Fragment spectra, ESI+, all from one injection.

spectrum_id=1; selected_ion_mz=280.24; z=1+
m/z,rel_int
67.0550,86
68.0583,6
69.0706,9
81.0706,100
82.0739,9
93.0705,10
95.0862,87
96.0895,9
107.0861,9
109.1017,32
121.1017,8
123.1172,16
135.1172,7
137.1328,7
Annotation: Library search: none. No formula scored well. Small ions: 137.1328 C10H17+, 135.1172 C10H15+, 123.1172 C9H15+, 109.1017 C8H13+, 107.0861 C8H11+, 95.0862 C7H11+, 93.0705 C7H9+, 81.0706 C6H9+, 69.0706 C5H9+, 67.0550 C5H7+. Retention 341 s.

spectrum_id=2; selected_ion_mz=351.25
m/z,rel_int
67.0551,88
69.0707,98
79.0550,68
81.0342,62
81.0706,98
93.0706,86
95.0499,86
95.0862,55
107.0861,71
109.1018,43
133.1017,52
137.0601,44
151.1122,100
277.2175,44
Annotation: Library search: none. No formula scored well. Small ions: 151.1122 C10H15O+, 133.1017 C10H13+, 109.1018 C8H13+, 107.0861 C8H11+, 95.0862 C7H11+, 95.0499 C6H7O+, 93.0706 C7H9+, 81.0706 C6H9+, 81.0342 C5H5O+, 79.0550 C6H7+, 69.0707 C5H9+. Retention 342 s.

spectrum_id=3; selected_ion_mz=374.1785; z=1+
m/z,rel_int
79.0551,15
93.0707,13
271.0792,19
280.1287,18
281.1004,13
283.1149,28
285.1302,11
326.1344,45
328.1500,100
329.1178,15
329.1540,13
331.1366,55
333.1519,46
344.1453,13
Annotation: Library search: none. No formula scored well. Small ions: 93.0707 C7H9+. Retention 342 s.

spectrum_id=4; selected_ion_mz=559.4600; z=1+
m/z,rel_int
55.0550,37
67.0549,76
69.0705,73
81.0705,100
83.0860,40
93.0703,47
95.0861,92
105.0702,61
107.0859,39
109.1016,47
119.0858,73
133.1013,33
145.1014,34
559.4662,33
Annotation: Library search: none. No formula scored well. Small ions: 145.1014 C11H13+, 133.1013 C10H13+, 119.0858 C9H11+, 109.1016 C8H13+, 107.0859 C8H11+, 105.0702 C8H9+, 95.0861 C7H11+, 93.0703 C7H9+, 83.0860 C6H11+, 81.0705 C6H9+, 69.0705 C5H9+, 67.0549 C5H7+, 55.0550 C4H7+. Retention 344 s.

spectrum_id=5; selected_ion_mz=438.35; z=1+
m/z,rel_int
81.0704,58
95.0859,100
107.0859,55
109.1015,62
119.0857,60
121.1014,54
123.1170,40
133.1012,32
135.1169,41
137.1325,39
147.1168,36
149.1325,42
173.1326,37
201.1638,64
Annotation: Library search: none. No formula scored well. Small ions: 173.1326 C13H17+, 149.1325 C11H17+, 147.1168 C11H15+, 137.1325 C10H17+, 135.1169 C10H15+, 133.1012 C10H13+, 123.1170 C9H15+, 119.0857 C9H11+, 109.1015 C8H13+, 107.0859 C8H11+, 95.0859 C7H11+, 81.0704 C6H9+. Retention 339 s.

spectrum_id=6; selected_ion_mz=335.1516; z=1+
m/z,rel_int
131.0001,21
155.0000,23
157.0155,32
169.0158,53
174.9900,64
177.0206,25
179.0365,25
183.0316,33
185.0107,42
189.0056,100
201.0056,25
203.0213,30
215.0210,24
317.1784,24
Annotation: Probably not a sample metabolite as such: nickel adduct ion, NiC16H27N3O+. Retention 340 s.

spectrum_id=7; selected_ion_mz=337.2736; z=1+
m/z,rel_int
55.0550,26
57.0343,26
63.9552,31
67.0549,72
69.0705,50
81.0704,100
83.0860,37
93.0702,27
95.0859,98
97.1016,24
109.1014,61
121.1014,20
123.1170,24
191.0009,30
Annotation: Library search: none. No formula scored well. Small ions: 123.1170 C9H15+, 109.1014 C8H13+, 97.1016 C7H13+, 95.0859 C7H11+, 93.0702 C7H9+, 83.0860 C6H11+, 81.0704 C6H9+, 69.0705 C5H9+, 67.0549 C5H7+, 57.0343 C3H5O+, 55.0550 C4H7+. Retention 339 s.

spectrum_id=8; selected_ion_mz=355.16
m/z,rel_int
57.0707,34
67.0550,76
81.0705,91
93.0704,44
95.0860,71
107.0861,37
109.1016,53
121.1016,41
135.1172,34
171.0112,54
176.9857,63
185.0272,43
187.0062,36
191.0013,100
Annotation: Probably not a sample metabolite as such: calcium adduct ion, CaC15H29N3O2S+. Retention 343 s.

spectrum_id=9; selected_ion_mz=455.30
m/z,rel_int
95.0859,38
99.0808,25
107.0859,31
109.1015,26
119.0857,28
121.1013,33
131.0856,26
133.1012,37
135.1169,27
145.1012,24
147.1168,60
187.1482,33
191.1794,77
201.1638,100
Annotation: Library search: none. No formula scored well. Small ions: 147.1168 C11H15+, 145.1012 C11H13+, 135.1169 C10H15+, 133.1012 C10H13+, 131.0856 C10H11+, 119.0857 C9H11+, 109.1015 C8H13+, 107.0859 C8H11+, 99.0808 C6H11O+, 95.0859 C7H11+. Retention 339 s.

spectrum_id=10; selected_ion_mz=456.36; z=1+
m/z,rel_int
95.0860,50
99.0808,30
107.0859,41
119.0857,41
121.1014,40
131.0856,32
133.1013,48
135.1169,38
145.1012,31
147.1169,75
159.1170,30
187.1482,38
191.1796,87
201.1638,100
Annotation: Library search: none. No formula scored well. Small ions: 159.1170 C12H15+, 147.1169 C11H15+, 145.1012 C11H13+, 135.1169 C10H15+, 133.1013 C10H13+, 131.0856 C10H11+, 119.0857 C9H11+, 107.0859 C8H11+, 99.0808 C6H11O+, 95.0860 C7H11+. Retention 338 s.

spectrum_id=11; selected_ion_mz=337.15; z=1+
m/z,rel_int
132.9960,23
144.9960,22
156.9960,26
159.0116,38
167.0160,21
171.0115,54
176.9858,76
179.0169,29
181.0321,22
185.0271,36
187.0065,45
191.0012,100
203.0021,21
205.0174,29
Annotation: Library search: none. No formula scored well. Retention 341 s.

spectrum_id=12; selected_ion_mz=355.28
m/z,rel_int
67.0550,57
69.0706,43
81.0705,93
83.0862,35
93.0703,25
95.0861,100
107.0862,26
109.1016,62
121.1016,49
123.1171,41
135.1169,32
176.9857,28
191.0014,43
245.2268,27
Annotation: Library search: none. No formula scored well. Small ions: 135.1169 C10H15+, 123.1171 C9H15+, 109.1016 C8H13+, 107.0862 C8H11+, 95.0861 C7H11+, 93.0703 C7H9+, 83.0862 C6H11+, 81.0705 C6H9+, 69.0706 C5H9+, 67.0550 C5H7+. Retention 338 s.

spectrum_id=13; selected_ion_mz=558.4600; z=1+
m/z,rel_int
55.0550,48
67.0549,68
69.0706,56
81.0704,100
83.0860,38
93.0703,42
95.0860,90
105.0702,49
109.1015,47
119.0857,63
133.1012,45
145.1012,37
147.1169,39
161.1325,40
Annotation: Tentative composition C36H61O4+. The selected precursor is its M+1 isotope peak. Retention 339 s.

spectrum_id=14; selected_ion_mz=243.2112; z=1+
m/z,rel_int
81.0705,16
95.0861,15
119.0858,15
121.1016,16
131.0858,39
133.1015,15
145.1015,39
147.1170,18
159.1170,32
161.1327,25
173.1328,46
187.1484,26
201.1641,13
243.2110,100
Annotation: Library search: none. No formula scored well. Small ions: 173.1328 C13H17+, 161.1327 C12H17+, 159.1170 C12H15+, 147.1170 C11H15+, 145.1015 C11H13+, 133.1015 C10H13+, 131.0858 C10H11+, 119.0858 C9H11+, 95.0861 C7H11+, 81.0705 C6H9+. Retention 343 s.

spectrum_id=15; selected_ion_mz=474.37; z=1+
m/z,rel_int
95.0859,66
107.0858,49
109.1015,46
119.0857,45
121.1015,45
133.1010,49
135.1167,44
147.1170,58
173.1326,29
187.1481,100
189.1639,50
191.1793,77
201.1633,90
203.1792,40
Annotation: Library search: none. No formula scored well. Small ions: 173.1326 C13H17+, 147.1170 C11H15+, 135.1167 C10H15+, 133.1010 C10H13+, 119.0857 C9H11+, 109.1015 C8H13+, 107.0858 C8H11+, 95.0859 C7H11+. Retention 339 s.

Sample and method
Organism: Euphorbiaceae
Mass spectrometer: Q-Exactive Plus
Preparation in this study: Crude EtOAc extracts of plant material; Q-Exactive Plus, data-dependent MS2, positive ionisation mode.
Method: Q-Exactive Plus, ddMS2, positive mode
Material: plant crude extract
Extract: ethyl acetate
Setting: New Caledonia
Data set: New Caledonian Euphorbiaceae part1
Accession: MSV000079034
